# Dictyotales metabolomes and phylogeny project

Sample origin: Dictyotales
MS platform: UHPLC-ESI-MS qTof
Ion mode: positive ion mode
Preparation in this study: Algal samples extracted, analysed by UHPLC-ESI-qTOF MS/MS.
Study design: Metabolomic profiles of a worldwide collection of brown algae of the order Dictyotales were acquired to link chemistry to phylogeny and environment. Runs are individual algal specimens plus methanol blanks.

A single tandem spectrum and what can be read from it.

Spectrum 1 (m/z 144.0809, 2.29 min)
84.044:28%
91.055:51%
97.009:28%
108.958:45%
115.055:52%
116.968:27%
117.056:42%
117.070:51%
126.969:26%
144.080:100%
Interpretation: Best ion formula, uncertain: C10H10N+. This scan alone may not settle the call. Much of the strong signal is not assigned to this ion.
